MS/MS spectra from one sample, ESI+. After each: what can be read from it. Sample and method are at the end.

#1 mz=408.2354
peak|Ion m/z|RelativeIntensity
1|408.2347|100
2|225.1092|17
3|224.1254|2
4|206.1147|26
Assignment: Best ion formula, uncertain: C20H35NNaO6+. Eluted at 8.9 min.
Peaks: 408.2347: C20H35NNaO6+ (precursor); 225.1092: C10H18NaO4+; 224.1254: C10H19NNaO3+; 206.1147: C10H17NNaO2+

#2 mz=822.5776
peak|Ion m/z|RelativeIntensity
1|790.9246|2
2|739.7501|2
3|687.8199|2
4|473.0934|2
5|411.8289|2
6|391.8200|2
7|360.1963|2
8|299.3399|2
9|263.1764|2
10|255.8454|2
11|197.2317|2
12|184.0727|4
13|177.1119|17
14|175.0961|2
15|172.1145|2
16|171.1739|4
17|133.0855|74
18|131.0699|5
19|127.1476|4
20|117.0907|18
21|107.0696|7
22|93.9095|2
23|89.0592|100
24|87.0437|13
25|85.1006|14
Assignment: Likely formula C39H80O16 ([M+NH4]+, ion C39H84NO16+). Class: Organooxygen compounds. Eluted at 9.0 min.
Structure candidates for C39H80O16 [M+NH4]+, most likely first: CCCCCCCCCOCCOCCOCCOCCOCCOCCOCCOCCOCCOCCOCCOCCOCCOCCOCCO (0.34); CCCCCCC(C)COCCOCCOCCOCCOCCOCCOCCOCCOCCOCCOCCOCCOCCOCCOCCO (in silico) (0.03); none of these (0.63)
Peaks: 177.1119: C8H17O4+; 133.0855: C6H13O3+; 131.0699: C6H11O3+; 127.1476: C9H19+; 117.0907: C6H13O2+; 107.0696: C4H11O3+; 89.0592: C4H9O2+; 87.0437: C4H7O2+; 85.1006: C6H13+

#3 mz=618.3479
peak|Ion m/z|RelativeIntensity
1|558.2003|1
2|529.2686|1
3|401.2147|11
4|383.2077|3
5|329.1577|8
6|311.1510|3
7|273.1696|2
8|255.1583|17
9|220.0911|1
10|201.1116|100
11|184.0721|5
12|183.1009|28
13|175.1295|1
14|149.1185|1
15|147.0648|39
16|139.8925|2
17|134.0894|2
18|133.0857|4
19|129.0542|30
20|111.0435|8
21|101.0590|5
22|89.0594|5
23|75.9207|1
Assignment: Likely (AA-BD)3 cyclic, O=C1CCCCC(=O)OCCCCOC(=O)CCCCC(=O)OCCCCOC(=O)CCCCC(=O)OCCCCO1 (C30H48O12, [M+NH4]+). Eluted at 9.4 min.
Structure candidates for C30H48O12 [M+NH4]+, most likely first: (AA-BD)3 cyclic, O=C1CCCCC(=O)OCCCCOC(=O)CCCCC(=O)OCCCCOC(=O)CCCCC(=O)OCCCCO1 (0.81); none of these (0.19)
Peaks: 401.2147: C20H33O8+; 329.1577: C16H25O7+; 255.1583: C14H23O4+; 201.1116: C10H17O4+; 183.1009: C10H15O3+; 147.0648: C6H11O4+; 133.0857: C6H13O3+; 129.0542: C6H9O3+; 111.0435: C6H7O2+; 101.0590: C5H9O2+; 89.0594: C4H9O2+

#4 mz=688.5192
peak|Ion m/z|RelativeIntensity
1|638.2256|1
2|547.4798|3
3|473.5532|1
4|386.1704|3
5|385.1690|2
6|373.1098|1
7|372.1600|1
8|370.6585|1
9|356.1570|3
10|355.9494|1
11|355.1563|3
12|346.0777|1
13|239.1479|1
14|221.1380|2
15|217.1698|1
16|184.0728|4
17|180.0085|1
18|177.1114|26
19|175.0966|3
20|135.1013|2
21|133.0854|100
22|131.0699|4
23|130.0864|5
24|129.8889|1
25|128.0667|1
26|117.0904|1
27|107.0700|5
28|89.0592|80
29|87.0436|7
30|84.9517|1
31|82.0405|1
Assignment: Likely formula C34H70O12 ([M+NH4]+, ion C34H74NO12+). Class: Organooxygen compounds. Eluted at 9.7 min.
Structure candidates for C34H70O12 [M+NH4]+, most likely first: CCCCCCCCCCCCOCCOCCOCCOCCOCCOCCOCCOCCOCCOCCOCCO (0.36); CCCCCCCCCCC(C)OCCOCCOCCOCCOCCOCCOCCOCCOCCOCCOCCO (in silico) (0.04); none of these (0.60)
Peaks: 177.1114: C8H17O4+; 133.0854: C6H13O3+; 107.0700: C4H11O3+; 89.0592: C4H9O2+; 87.0436: C4H7O2+

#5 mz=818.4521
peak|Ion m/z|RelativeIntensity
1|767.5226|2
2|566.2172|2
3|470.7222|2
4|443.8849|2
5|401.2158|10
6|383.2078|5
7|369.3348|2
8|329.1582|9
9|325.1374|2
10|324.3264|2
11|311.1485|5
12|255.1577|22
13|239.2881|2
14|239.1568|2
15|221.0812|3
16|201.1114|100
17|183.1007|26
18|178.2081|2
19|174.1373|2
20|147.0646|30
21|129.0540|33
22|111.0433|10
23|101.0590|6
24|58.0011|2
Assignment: [M+NH4]+ of C40H64O16; best candidate, uncertain: O=C1CCCCC(=O)OCCCCOC(=O)CCCCC(=O)OCCCCOC(=O)CCCCC(=O)OCCCCOC(=O)CCCCC(=O)OCCCCO1. Eluted at 9.9 min.
Structure candidates for C40H64O16 [M+NH4]+, most likely first: O=C1CCCCC(=O)OCCCCOC(=O)CCCCC(=O)OCCCCOC(=O)CCCCC(=O)OCCCCOC(=O)CCCCC(=O)OCCCCO1 (0.60); none of these (0.40)
Peaks: 401.2158: C20H33O8+; 329.1582: C16H25O7+; 311.1485: C16H23O6+; 255.1577: C14H23O4+; 201.1114: C10H17O4+; 183.1007: C10H15O3+; 147.0646: C6H11O4+; 129.0540: C6H9O3+; 111.0433: C6H7O2+; 101.0590: C5H9O2+

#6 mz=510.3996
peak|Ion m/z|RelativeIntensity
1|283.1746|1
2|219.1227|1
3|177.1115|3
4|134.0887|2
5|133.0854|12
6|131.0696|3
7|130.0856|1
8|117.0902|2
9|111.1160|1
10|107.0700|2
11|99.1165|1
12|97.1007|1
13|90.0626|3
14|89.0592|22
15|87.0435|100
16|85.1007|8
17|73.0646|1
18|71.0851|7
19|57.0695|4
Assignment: Ranked ion formulas (unconfirmed): C26H56NO8+, score 0.87. The first would be C26H52O8 as [M+NH4]+. Under C26H56NO8+: fragment formulas: 133.0854 C6H13O3+, 89.0592 C4H9O2+, 87.0435 C4H7O2+, 85.1007 C6H13+, 71.0851 C5H11+. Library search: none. Eluted at 10.5 min.

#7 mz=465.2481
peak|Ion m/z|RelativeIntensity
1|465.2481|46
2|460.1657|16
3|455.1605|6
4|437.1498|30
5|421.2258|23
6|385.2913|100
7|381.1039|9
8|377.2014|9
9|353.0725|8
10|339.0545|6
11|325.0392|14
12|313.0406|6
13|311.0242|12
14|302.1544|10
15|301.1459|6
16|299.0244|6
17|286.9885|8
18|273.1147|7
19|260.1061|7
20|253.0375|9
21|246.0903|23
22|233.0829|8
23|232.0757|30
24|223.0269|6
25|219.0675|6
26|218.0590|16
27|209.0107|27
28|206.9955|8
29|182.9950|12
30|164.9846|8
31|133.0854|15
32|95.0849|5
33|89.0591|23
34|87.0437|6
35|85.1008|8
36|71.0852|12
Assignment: Neutral losses: SO3 to 385.2913. Fragments with one fitting formula: 133.0854 C6H13O3+, 95.0849 C7H11+, 89.0591 C4H9O2+, 87.0437 C4H7O2+, 85.1008 C6H13+, 71.0852 C5H11+. No confident formula. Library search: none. Eluted at 10.9 min.

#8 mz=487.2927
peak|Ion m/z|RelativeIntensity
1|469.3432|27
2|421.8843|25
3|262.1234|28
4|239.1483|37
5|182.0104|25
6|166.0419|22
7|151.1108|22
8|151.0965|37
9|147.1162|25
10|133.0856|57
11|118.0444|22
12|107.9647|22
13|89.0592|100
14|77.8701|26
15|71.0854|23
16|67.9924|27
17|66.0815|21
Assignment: Fragments with one fitting formula: 151.1108 C10H15O+, 147.1162 C11H15+, 133.0856 C6H13O3+, 89.0592 C4H9O2+, 71.0854 C5H11+. No confident formula. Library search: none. Eluted at 11.0 min.

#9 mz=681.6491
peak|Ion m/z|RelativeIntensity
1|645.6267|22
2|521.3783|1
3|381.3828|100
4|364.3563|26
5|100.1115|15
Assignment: [M+H]+ of C42H84N2O4; a weak lead is CCCCCCC(O)CCCCCCCCCCC(=O)NCCCCCCNC(=O)CCCCCCCCCCC(O)CCCCCC or something close to it. Eluted at 12.1 min.
Structure candidates for C42H84N2O4 [M+H]+, most likely first: CCCCCCC(O)CCCCCCCCCCC(=O)NCCCCCCNC(=O)CCCCCCCCCCC(O)CCCCCC (0.59); none of these (0.41)
Peaks: 645.6267: C42H81N2O2+ (2 H2O lost); 381.3828: C24H49N2O+; 364.3563: C24H46NO+; 100.1115: C6H14N+

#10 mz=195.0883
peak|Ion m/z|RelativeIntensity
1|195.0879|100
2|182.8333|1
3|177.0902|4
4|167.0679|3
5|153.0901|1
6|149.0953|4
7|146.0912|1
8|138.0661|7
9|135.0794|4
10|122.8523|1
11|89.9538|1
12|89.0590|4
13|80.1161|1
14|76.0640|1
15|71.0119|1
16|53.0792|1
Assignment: Fragments with one fitting formula: 149.0953 C10H13O+, 135.0794 C9H11O+, 89.0590 C4H9O2+. No confident formula. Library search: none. Eluted at 15.1 min.

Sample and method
Source given for the study: environmental samples
Mass spectrometer: Q Exactive
Setting: California Current Ecosystem, deep water (>500 m)
Material: deep seawater dissolved organic matter
Study: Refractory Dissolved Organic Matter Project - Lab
